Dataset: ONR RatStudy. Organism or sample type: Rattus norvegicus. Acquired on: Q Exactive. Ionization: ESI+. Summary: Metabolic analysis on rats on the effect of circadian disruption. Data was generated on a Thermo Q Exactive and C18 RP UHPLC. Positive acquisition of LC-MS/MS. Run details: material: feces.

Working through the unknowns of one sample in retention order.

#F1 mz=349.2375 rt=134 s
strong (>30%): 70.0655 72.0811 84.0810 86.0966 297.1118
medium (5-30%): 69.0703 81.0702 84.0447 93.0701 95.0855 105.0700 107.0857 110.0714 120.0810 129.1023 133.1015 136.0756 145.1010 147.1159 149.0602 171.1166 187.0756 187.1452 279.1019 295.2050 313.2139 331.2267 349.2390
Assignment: Mass differences fit H2O to 331.2267, 3 H2O to 295.2050. Small ions: 86.0966 C5H12N+, 72.0811 C4H10N+, 70.0655 C4H8N+. Commonly read as 86.0966 (leucine or isoleucine immonium), 70.0655 (proline immonium), though other structures fit.

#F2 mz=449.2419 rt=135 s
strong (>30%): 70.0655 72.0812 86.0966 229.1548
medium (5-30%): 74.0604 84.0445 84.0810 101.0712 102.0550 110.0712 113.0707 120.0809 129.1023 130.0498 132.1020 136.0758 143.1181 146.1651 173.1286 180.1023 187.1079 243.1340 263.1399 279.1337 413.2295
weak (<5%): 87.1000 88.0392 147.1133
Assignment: Fragments: 229.1548 C11H21N2O3+, 86.0966 C5H12N+, 72.0812 C4H10N+, 70.0655 C4H8N+. Tentative composition C22H33N4O6+. (p = 0.56)

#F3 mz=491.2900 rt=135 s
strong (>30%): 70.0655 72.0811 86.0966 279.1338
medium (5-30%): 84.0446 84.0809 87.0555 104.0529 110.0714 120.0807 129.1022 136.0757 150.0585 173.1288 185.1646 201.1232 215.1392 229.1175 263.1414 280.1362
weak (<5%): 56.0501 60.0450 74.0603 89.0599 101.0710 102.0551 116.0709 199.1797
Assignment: Tentative composition C25H39N4O6+. This scan alone may not settle the call. (p = 0.56)

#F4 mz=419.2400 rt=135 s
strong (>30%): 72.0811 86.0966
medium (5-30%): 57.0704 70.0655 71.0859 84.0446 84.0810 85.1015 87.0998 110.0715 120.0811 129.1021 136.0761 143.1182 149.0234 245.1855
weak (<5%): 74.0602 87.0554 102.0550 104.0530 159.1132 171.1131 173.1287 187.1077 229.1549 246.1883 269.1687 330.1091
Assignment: Small ions: 86.0966 C5H12N+, 72.0811 C4H10N+, 70.0655 C4H8N+. Commonly read as 86.0966 (leucine or isoleucine immonium), 70.0655 (proline immonium), though other structures fit. Ranked ion formulas (unconfirmed): C19H35N2O8+ (88% of fragment height).

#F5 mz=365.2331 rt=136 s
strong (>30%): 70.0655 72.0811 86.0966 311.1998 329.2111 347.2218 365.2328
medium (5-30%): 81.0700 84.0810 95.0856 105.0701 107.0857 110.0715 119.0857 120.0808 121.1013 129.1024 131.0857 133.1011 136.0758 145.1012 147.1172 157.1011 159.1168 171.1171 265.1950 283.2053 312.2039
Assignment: Mass differences fit H2O to 347.2218. Ranked ion formulas (unconfirmed): C22H29N4O+ (94% of fragment height). Top candidate: [M+H]+ of C22H28N4O. If C22H29N4O+: fragment formulas: 347.2218 C22H27N4+, 86.0966 C5H12N+, 70.0655 C4H8N+.

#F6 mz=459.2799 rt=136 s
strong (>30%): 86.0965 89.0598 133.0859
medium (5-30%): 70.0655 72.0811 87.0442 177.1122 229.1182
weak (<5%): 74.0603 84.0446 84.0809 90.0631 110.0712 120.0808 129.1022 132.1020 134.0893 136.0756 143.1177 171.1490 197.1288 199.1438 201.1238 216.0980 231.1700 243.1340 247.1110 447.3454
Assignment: Small ions: 89.0598 C4H9O2+, 86.0965 C5H12N+, 72.0811 C4H10N+. Commonly read as 89.0598 (polyethylene glycol unit), 86.0965 (leucine or isoleucine immonium), though other structures fit.

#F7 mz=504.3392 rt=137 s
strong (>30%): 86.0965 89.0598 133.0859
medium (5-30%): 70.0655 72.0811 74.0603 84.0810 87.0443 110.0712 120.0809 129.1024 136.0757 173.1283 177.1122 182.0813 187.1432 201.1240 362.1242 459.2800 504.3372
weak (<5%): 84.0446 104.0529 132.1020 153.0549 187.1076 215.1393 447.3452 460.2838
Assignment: Mass differences fit C2H7N to 459.2800. Main product ions: 182.0813 C9H12NO3+, 177.1122 C8H17O4+, 133.0859 C6H13O3+, 89.0598 C4H9O2+. Tentative composition C22H50NO11+. (p = 0.70)

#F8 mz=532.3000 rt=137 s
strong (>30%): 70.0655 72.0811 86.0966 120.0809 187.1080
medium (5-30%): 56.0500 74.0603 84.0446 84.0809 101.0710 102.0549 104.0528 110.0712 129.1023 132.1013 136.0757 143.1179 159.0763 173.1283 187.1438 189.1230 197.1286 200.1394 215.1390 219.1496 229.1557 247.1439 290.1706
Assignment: Peaks explained: 86.0966 C5H12N+, 70.0655 C4H8N+. Tentative composition C23H42N5O9+. (p = 0.61)

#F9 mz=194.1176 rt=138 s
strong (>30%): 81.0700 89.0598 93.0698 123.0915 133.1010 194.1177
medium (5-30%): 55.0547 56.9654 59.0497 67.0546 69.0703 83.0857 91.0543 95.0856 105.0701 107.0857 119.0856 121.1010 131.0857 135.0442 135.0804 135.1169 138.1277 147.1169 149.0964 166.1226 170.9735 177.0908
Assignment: Mass differences fit NH3 to 177.0908, CO to 166.1226, CH3NO to 149.0964, C3H9N to 135.0442. Ion C11H16NO2+, likely [M+H]+ of C11H15NO2; structure open. (p = 0.72).
Structure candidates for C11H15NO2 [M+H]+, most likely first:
- 6% 3,4-Methylenedioxy-N-methylamphetamine (MDMA), CNC(C)Cc1ccc2c(c1)OCO2
- 5% spiro[bicyclo[2.2.1]heptane-2,3'-piperidine]-2',6'-dione, O=C1CCC2(CC3CCC2C3)C(=O)N1
- 5% 2-oxa-4-azatetracyclo[6.3.1.16,10.01,5]tridecan-3-one, O=C1NC2C3CC4CC(C3)CC2(C4)O1
- 84% none of these

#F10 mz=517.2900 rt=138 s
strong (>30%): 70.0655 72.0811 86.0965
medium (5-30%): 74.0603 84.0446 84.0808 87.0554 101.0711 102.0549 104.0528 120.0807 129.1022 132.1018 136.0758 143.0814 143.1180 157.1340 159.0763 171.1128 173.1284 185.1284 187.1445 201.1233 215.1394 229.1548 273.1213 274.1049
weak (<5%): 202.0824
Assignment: Small ions: 86.0965 C5H12N+, 72.0811 C4H10N+, 70.0655 C4H8N+. Commonly read as 86.0965 (leucine or isoleucine immonium), 70.0655 (proline immonium), though other structures fit. Ranked ion formulas (unconfirmed): C28H41N2O7+ (100% of fragment height).

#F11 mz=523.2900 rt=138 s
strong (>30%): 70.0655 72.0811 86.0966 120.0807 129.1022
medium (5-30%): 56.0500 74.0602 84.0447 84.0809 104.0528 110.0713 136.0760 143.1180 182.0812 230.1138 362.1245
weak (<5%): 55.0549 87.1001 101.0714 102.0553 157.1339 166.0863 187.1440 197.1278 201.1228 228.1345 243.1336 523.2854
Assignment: Small ions: 86.0966 C5H12N+, 72.0811 C4H10N+, 70.0655 C4H8N+. Commonly read as 86.0966 (leucine or isoleucine immonium), 70.0655 (proline immonium), though other structures fit.

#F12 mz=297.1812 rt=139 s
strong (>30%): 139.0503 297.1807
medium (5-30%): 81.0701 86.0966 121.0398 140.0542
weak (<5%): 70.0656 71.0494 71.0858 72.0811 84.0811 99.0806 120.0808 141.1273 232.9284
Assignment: Tentative composition C15H25N2O4+. This ion alone may not settle the call. (p = 0.62)

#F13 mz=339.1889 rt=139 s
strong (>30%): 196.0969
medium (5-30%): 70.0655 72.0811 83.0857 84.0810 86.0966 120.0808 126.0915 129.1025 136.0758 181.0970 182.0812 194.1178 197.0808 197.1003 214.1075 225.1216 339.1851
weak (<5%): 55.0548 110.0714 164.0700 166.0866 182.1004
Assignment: Tentative composition C17H27N2O5+. This scan alone may not settle the call. (p = 0.56)

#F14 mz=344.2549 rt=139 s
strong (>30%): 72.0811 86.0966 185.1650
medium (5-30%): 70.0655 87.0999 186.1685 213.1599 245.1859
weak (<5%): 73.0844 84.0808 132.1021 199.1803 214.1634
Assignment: Fragments: 245.1859 C12H25N2O3+, 213.1599 C11H21N2O2+, 185.1650 C10H21N2O+, 86.0966 C5H12N+, 72.0811 C4H10N+, 70.0655 C4H8N+. Tentatively Val-Leu-Ile, CCC(C)C(NC(=O)C(CC(C)C)NC(=O)C(N)C(C)C)C(=O)O or a related isomer (C17H33N3O4, [M+H]+). Class: Polypeptides. (p = 0.52).
Structure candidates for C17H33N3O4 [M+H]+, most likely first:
- 6% Val-Ile-Ile, CCC(C)C(NC(=O)C(NC(=O)C(N)C(C)C)C(C)CC)C(=O)O
- 4% Val-Ile-Leu, CCC(C)C(NC(=O)C(N)C(C)C)C(=O)NC(CC(C)C)C(=O)O
- 3% Val-Leu-Ile, CCC(C)C(NC(=O)C(CC(C)C)NC(=O)C(N)C(C)C)C(=O)O
- 87% none of these

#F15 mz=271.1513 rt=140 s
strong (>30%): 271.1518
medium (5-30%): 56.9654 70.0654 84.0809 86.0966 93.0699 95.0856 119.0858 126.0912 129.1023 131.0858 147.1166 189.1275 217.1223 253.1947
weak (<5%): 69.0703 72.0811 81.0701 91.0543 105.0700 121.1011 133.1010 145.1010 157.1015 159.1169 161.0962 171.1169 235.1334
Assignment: Small ions: 86.0966 C5H12N+, 84.0809 C5H10N+, 70.0654 C4H8N+. Commonly read as 86.0966 (leucine or isoleucine immonium), 84.0809 (lysine or pipecolate immonium), 70.0654 (proline immonium), though other structures fit.

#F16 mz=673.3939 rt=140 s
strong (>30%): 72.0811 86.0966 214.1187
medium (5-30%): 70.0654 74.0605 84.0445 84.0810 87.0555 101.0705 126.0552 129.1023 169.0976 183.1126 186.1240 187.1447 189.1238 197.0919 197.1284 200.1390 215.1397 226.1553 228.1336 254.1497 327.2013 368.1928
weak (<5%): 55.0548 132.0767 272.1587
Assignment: Small ions: 86.0966 C5H12N+, 72.0811 C4H10N+, 70.0654 C4H8N+. Commonly read as 86.0966 (leucine or isoleucine immonium), 70.0654 (proline immonium), though other structures fit.

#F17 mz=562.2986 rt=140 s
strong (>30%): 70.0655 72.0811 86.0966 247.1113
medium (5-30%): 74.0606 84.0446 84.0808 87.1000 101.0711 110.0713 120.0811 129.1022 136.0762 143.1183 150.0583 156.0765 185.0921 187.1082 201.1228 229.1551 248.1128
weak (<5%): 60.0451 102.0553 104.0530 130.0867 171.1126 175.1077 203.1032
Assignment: Small ions: 86.0966 C5H12N+, 72.0811 C4H10N+, 70.0655 C4H8N+. Commonly read as 86.0966 (leucine or isoleucine immonium), 70.0655 (proline immonium), though other structures fit.

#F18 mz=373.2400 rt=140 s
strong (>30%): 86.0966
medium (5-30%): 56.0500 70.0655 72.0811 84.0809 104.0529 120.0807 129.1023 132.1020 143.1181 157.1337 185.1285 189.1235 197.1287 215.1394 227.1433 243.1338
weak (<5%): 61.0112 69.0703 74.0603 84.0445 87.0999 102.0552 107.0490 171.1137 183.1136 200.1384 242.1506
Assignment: Small ions: 86.0966 C5H12N+, 70.0655 C4H8N+, 56.0500 C3H6N+. Commonly read as 86.0966 (leucine or isoleucine immonium), though other structures fit.

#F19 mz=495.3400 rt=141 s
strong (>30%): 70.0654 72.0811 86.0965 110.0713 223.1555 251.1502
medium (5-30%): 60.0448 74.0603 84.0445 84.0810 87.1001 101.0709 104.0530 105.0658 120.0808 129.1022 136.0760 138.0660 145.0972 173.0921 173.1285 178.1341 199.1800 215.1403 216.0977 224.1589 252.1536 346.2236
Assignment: Small ions: 86.0965 C5H12N+, 72.0811 C4H10N+, 70.0654 C4H8N+. Commonly read as 86.0965 (leucine or isoleucine immonium), 70.0654 (proline immonium), though other structures fit.
